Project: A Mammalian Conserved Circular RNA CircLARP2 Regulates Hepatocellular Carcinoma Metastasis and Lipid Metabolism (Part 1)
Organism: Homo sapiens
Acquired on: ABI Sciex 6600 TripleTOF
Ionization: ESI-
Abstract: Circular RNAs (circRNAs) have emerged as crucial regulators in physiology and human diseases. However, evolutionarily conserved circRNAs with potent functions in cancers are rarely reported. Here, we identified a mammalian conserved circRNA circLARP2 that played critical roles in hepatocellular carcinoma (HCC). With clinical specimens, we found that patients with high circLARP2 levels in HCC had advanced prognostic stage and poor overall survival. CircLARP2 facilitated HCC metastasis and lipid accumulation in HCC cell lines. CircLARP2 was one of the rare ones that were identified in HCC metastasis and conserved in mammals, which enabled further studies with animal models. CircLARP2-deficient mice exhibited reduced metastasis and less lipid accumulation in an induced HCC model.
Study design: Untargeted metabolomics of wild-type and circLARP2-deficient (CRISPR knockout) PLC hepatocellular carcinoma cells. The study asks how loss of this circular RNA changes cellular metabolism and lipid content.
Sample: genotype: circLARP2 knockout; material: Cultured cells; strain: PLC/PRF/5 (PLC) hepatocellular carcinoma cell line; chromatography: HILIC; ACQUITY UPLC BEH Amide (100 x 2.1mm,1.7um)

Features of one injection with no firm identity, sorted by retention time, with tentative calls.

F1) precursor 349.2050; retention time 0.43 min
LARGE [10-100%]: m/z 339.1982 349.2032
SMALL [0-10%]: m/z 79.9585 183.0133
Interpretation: Best ion formula, uncertain: C17H33O5S-. This ion alone may not settle the call. Much of the strong signal is not assigned to this ion.

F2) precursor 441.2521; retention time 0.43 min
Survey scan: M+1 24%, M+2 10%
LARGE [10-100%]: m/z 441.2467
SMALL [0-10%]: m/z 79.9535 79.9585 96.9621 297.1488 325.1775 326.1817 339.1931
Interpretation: Tentative formulas, best first: C20H43O6P2-, score 0.28. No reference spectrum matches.

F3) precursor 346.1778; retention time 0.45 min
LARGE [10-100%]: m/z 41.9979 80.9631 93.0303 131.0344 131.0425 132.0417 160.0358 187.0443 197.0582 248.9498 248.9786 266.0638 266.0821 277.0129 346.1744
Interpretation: Tentative formulas, best first: C18H24N3O4-, score 0.29. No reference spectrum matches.

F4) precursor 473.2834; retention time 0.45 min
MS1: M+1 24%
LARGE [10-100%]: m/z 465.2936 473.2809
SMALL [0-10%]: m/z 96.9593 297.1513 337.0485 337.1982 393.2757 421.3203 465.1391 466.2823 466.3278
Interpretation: Best ion formula, uncertain: C28H42O4P-. A better scan would help confirm this.

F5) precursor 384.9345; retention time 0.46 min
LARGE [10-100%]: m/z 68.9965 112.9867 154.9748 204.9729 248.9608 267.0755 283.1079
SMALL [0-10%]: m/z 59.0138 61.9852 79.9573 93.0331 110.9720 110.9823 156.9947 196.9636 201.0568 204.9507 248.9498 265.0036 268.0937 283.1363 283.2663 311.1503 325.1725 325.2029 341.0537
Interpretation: Likely inorganic or metal-containing ion. Estimated probability 0.80. The spectrum may be mixed.

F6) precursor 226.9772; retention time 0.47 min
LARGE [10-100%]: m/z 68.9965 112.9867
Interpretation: The ion is C4HF6O4-. Estimated probability 0.95.
Annotated peaks: 68.9965: CF3- (loss of C3HF3O4)
Structure candidates for C2HF3O2 [2M-H]-, most likely first: Trifluoroacetic acid, O=C(O)C(F)(F)F: 30% | something else: 70%

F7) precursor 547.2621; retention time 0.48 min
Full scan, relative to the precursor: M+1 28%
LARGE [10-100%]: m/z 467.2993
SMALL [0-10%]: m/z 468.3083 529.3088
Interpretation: Tentative formulas, best first: C26H45O8P2-, score 0.21. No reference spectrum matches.

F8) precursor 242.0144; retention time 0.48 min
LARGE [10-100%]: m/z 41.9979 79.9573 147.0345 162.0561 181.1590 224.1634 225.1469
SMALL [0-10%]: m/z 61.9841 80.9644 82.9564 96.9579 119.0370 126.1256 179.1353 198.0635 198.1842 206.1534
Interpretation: The ion is C9H8NO5S-. A better scan would help confirm this. Much of the strong signal is not assigned to this ion. The spectrum may be mixed.

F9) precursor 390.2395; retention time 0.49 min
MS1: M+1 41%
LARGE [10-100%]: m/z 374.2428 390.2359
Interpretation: Tentative formulas, best first: C21H32N3O4-, score 0.45. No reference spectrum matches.

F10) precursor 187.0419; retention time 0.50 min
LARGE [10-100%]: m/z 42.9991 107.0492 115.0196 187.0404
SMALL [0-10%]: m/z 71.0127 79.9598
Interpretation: Tentative formulas, best first: C8H11O3S-, score 0.16. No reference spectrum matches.

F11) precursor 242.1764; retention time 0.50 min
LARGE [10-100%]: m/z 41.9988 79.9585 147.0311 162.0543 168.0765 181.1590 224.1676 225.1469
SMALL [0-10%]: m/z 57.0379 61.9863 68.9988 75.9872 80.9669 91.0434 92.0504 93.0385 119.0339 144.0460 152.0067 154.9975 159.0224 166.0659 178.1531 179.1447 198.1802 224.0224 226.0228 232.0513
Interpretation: The ion is C13H24NO3-. A better scan would help confirm this.

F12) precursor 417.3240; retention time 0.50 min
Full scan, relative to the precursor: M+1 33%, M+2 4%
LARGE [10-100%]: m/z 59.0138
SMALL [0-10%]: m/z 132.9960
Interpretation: The ion is C23H45O6-. A better scan would help confirm this. Estimated probability 0.96.
Annotated peaks: 59.0138: C2H3O2-

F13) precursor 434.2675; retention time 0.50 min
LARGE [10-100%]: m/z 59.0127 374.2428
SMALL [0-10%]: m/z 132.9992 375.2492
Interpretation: Ion C23H36N3O5-, likely [M+CH3COO]- of C21H33N3O3; structure open. Likely class: Benzene and substituted derivatives. Estimated probability 0.78.
Annotated peaks: 374.2428: C21H32N3O3- (loss of C2H4O2)
Structure candidates for C21H33N3O3 [M+CH3COO]-, most likely first: CC(C)(C)C(=O)Nc1cc(NC(=O)C(C)(C)C)cc(NC(=O)C(C)(C)C)c1: 49% | N-[3,5-bis(3-methylbutanoylamino)phenyl]-3-methylbutanamide, CC(C)CC(=O)Nc1cc(NC(=O)CC(C)C)cc(NC(=O)CC(C)C)c1: 4% | something else: 47%

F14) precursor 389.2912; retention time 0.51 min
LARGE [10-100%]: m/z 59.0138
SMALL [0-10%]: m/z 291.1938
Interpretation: Best ion formula, uncertain: C21H41O6-. Estimated probability 0.83.
Annotated peaks: 59.0138: C2H3O2-

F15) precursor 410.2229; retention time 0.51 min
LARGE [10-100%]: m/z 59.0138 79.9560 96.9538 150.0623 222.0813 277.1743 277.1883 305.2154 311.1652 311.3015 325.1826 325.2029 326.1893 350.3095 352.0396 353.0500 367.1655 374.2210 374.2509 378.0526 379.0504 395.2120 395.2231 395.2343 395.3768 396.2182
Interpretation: Best ion formula, uncertain: C21H33ClN3O3-. This ion alone may not settle the call.

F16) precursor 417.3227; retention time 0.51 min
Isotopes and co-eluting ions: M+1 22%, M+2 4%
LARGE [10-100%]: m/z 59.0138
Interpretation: The ion is C23H45O6-. A better scan would help confirm this. Estimated probability 0.96.
Annotated peaks: 59.0138: C2H3O2-
